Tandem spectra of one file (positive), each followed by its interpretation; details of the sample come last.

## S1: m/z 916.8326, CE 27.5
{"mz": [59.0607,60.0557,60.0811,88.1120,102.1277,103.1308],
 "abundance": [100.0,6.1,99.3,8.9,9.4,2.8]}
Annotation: Tentative composition C58H110NO6+. Some main peaks are unassigned, so the spectrum may be mixed. Eluted at 24.2 min.

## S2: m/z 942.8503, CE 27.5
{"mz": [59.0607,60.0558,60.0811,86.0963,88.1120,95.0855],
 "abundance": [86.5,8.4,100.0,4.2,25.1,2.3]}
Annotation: Tentative composition C60H112NO6+. This scan alone may not settle the call. Confidence 0.76. Eluted at 24.3 min.

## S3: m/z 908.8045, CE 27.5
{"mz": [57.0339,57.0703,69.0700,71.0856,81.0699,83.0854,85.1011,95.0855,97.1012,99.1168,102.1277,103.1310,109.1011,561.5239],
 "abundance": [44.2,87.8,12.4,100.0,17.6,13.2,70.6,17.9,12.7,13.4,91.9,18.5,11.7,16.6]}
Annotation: Tentative composition C59H106NO5+. Confidence 0.63. Eluted at 24.3 min.
Peaks: m/z 57.0339 C3H5O+; m/z 57.0703 C4H9+; m/z 69.0700 C5H9+; m/z 71.0856 C5H11+; m/z 81.0699 C6H9+; m/z 83.0854 C6H11+; m/z 85.1011 C6H13+; m/z 95.0855 C7H11+; m/z 97.1012 C7H13+; m/z 99.1168 C7H15+; m/z 109.1011 C8H13+; m/z 561.5239 C37H69O3+

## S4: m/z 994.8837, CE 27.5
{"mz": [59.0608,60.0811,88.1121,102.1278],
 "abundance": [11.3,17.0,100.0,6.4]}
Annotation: Low-mass fragments fit 102.1278 C6H16N+, 88.1121 C5H14N+, 60.0811 C3H10N+, 59.0608 C2H7N2+. No formula scored well. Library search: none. Eluted at 24.4 min.

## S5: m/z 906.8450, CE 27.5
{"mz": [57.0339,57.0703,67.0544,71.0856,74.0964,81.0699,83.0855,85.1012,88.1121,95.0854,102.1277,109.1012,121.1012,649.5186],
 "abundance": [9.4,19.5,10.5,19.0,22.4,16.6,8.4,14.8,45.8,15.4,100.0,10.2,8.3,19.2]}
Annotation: Tentative composition C57H112NO6+. This scan alone may not settle the call. Confidence 0.82. The spectrum may be mixed. Eluted at 24.4 min.
Peaks: m/z 57.0339 C3H5O+; m/z 57.0703 C4H9+; m/z 67.0544 C5H7+; m/z 71.0856 C5H11+; m/z 81.0699 C6H9+; m/z 83.0855 C6H11+; m/z 85.1012 C6H13+; m/z 95.0854 C7H11+; m/z 109.1012 C8H13+; m/z 121.1012 C9H13+

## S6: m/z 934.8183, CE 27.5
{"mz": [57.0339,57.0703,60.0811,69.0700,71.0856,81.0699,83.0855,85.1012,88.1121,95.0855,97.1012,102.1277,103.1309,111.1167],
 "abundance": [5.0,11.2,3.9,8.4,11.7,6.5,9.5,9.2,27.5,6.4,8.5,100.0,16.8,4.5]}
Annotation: Tentative composition C61H108NO5+. Confidence 0.58. The spectrum may be mixed. Eluted at 24.4 min.
Peaks: m/z 57.0339 C3H5O+; m/z 57.0703 C4H9+; m/z 69.0700 C5H9+; m/z 71.0856 C5H11+; m/z 81.0699 C6H9+; m/z 83.0855 C6H11+; m/z 85.1012 C6H13+; m/z 95.0855 C7H11+; m/z 97.1012 C7H13+; m/z 111.1167 C8H15+

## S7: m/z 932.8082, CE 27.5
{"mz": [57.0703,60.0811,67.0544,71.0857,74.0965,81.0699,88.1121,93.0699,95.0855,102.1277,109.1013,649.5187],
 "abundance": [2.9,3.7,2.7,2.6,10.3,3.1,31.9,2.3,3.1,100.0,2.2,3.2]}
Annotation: Tentative composition C61H106NO5+. Confidence 0.70. The spectrum may be mixed. Eluted at 24.4 min.

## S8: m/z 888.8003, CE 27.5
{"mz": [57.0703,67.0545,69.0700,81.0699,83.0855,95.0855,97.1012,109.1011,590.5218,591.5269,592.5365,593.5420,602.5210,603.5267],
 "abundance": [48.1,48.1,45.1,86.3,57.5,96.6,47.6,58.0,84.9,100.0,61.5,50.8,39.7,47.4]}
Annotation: Composition C56H106NO6+; not identified further. Likely class: Glycerolipids. Confidence 1.00. Eluted at 24.4 min.
Peaks: m/z 57.0703 C4H9+; m/z 67.0545 C5H7+; m/z 69.0700 C5H9+; m/z 81.0699 C6H9+; m/z 83.0855 C6H11+; m/z 95.0855 C7H11+; m/z 97.1012 C7H13+; m/z 109.1011 C8H13+

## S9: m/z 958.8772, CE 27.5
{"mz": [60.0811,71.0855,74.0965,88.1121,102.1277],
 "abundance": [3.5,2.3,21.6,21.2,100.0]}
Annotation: Low-mass fragments fit 102.1277 C6H16N+, 88.1121 C5H14N+, 74.0965 C4H12N+. No formula scored well. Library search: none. Eluted at 24.4 min.

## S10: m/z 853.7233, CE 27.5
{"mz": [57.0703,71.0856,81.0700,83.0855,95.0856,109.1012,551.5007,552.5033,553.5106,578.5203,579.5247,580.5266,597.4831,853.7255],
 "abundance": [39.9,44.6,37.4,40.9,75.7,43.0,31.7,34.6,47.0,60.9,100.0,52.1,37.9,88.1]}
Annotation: Tentative composition C53H98NaO6+. Likely class: Glycerolipids. This scan alone may not settle the call. Confidence 0.87. Eluted at 24.4 min.
Peaks: m/z 57.0703 C4H9+; m/z 71.0856 C5H11+; m/z 81.0700 C6H9+; m/z 83.0855 C6H11+; m/z 95.0856 C7H11+; m/z 109.1012 C8H13+; m/z 597.4831 C37H66NaO4+; m/z 853.7255 C53H98NaO6+ precursor

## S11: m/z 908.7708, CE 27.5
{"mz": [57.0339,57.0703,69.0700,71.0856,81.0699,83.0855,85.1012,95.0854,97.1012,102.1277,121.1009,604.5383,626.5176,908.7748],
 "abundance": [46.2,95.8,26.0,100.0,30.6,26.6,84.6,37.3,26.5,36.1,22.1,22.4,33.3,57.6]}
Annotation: Tentative composition C57H104NaO6+. The spectrum may be mixed. Eluted at 24.4 min.

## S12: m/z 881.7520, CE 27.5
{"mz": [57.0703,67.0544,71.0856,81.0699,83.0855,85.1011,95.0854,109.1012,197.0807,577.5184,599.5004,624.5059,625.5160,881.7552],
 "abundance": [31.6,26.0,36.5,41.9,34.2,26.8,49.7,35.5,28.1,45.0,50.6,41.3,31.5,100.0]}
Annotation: Ion C55H102NaO6+, likely [M+Na]+ of C55H102O6; structure open. Likely class: Glycerolipids. Confidence 0.87. Eluted at 24.4 min.
Peaks: m/z 57.0703 C4H9+; m/z 67.0544 C5H7+; m/z 71.0856 C5H11+; m/z 81.0699 C6H9+; m/z 83.0855 C6H11+; m/z 85.1011 C6H13+; m/z 95.0854 C7H11+; m/z 109.1012 C8H13+; m/z 197.0807 C10H13O4+; m/z 624.5059 C39H69NaO4+•; m/z 625.5160 C39H70NaO4+; m/z 881.7552 C55H102NaO6+ precursor

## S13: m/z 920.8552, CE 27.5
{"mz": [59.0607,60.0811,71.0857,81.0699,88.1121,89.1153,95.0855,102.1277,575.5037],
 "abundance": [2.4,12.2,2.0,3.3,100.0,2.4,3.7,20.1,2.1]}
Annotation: Tentative composition C58H112NO6+. What was isolated is the M+2 isotope of that ion. Confidence 0.87. Eluted at 24.4 min.

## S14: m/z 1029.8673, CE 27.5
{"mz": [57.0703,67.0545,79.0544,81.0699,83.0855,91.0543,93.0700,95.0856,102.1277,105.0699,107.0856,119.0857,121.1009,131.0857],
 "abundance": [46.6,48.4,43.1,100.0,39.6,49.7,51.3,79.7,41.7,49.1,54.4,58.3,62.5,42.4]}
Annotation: Tentative composition C67H114NO6+. What was isolated is the M+1 isotope of that ion. Confidence 0.89. Eluted at 24.4 min.

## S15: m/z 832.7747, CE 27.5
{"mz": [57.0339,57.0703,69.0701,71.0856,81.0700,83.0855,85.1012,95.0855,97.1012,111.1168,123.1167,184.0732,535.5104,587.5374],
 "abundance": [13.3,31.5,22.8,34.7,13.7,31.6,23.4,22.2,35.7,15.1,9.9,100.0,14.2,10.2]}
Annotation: Low-mass fragments fit 123.1167 C9H15+, 111.1168 C8H15+, 97.1012 C7H13+, 95.0855 C7H11+, 85.1012 C6H13+, 83.0855 C6H11+, 81.0700 C6H9+, 71.0856 C5H11+, 69.0701 C5H9+, 57.0703 C4H9+, 57.0339 C3H5O+. No formula scored well. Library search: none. Eluted at 24.4 min.

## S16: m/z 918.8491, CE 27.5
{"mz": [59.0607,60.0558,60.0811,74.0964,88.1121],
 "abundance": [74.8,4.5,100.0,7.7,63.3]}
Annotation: Tentative composition C58H112NO6+. Likely class: Glycerolipids. This scan alone may not settle the call. Confidence 0.89. Eluted at 24.5 min.

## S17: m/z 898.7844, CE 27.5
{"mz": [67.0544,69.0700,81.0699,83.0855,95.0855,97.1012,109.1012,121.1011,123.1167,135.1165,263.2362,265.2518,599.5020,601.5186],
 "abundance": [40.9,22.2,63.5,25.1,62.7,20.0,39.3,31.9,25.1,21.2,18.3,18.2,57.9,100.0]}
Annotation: Tentative composition C57H104NO6+. Eluted at 24.5 min.
Peaks: m/z 67.0544 C5H7+; m/z 69.0700 C5H9+; m/z 81.0699 C6H9+; m/z 83.0855 C6H11+; m/z 95.0855 C7H11+; m/z 97.1012 C7H13+; m/z 109.1012 C8H13+; m/z 121.1011 C9H13+; m/z 123.1167 C9H15+; m/z 135.1165 C10H15+; m/z 263.2362 C18H31O+; m/z 265.2518 C18H33O+; m/z 599.5020 C39H67O4+; m/z 601.5186 C39H69O4+

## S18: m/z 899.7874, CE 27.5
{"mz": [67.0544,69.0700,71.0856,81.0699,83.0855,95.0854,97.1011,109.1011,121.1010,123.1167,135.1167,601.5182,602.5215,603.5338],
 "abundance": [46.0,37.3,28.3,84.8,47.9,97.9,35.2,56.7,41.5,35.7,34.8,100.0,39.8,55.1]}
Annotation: Tentative composition C57H104NO6+. Eluted at 24.5 min.

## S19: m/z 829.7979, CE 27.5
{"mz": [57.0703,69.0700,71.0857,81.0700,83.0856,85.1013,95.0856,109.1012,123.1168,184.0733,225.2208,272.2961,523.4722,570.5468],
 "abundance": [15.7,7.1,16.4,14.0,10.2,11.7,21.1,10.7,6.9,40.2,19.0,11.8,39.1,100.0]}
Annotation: Low-mass fragments fit 123.1168 C9H15+, 109.1012 C8H13+, 95.0856 C7H11+, 85.1013 C6H13+, 83.0856 C6H11+, 81.0700 C6H9+, 71.0857 C5H11+, 69.0700 C5H9+, 57.0703 C4H9+. No formula scored well. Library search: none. Eluted at 24.5 min.

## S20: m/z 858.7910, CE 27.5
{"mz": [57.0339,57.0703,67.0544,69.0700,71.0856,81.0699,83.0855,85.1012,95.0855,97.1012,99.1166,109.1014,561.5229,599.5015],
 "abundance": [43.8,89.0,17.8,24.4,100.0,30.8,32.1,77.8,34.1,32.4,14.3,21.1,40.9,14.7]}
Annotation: Tentative composition C55H104NO5+. Confidence 0.69. Eluted at 24.5 min.
Peaks: m/z 57.0339 C3H5O+; m/z 57.0703 C4H9+; m/z 67.0544 C5H7+; m/z 69.0700 C5H9+; m/z 71.0856 C5H11+; m/z 81.0699 C6H9+; m/z 83.0855 C6H11+; m/z 85.1012 C6H13+; m/z 95.0855 C7H11+; m/z 97.1012 C7H13+; m/z 99.1166 C7H15+; m/z 109.1014 C8H13+; m/z 561.5229 C37H69O3+

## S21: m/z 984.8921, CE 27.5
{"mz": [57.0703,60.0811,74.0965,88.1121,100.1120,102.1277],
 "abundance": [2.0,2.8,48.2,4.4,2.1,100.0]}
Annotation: Tentative composition C63H118NO6+. Confidence 0.86. Eluted at 24.5 min.

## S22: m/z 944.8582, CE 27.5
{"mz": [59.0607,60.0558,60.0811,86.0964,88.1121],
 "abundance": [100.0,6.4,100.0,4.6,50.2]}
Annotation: Tentative composition C60H114NO6+. This scan alone may not settle the call. Confidence 0.71. Eluted at 24.6 min.

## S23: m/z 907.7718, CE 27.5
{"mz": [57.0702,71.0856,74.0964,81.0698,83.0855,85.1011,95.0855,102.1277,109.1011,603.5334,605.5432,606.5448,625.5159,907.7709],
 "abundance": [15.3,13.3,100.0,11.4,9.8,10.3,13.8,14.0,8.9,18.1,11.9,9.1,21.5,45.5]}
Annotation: Composition C57H104NaO6+; not identified further. Eluted at 24.6 min.

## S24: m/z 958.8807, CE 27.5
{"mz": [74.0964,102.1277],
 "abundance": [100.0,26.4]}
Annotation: Tentative composition C61H116NO6+. Confidence 0.60. Eluted at 24.6 min.

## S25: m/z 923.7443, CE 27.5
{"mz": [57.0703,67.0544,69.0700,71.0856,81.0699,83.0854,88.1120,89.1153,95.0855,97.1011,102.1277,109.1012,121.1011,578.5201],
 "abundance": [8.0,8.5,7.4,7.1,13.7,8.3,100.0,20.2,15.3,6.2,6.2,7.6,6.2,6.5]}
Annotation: Composition C57H104KO6+; not identified further. Another ion of the same compound would help confirm this. Some main peaks are unassigned, so the spectrum may be mixed. Eluted at 24.6 min.

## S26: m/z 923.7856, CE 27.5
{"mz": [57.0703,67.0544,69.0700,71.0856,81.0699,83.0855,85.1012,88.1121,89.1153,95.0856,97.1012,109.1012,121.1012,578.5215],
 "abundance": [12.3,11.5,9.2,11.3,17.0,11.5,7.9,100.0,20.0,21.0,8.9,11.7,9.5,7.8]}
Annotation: Composition C59H104NO6+; not identified further. Likely class: Glycerolipids. What was isolated is the M+1 isotope of that ion. Confidence 0.95. The spectrum may be mixed. Eluted at 24.6 min.

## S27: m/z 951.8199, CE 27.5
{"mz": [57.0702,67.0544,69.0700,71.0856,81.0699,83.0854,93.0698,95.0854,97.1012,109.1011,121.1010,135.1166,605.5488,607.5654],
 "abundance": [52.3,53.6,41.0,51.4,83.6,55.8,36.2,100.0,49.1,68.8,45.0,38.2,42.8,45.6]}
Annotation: Tentative composition C61H108NO6+. Eluted at 24.6 min.

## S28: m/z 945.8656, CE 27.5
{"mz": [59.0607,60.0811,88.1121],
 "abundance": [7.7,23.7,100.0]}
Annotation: Tentative composition C60H114NO6+. What was isolated is the M+1 isotope of that ion. Confidence 0.77. Eluted at 24.7 min.

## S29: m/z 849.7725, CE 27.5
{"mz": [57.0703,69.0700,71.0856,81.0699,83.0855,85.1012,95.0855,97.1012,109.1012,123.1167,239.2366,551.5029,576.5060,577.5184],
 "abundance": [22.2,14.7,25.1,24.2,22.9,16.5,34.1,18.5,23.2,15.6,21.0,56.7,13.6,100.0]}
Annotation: Tentative composition C53H102NO6+. Eluted at 24.7 min.

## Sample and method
Mass spectrometer: Thermo Q Exactive Orbitrap
Study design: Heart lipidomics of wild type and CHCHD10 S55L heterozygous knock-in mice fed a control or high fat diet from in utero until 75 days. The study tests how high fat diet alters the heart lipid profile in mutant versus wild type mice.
Run type: pooled QC
Method: positive mode
Run details: treatment: High Fat Diet; chromatography: Reversed phase; Imtakt Cadenza CD-C18 (150 x 2.1mm, 3um); genotype: WT
Study: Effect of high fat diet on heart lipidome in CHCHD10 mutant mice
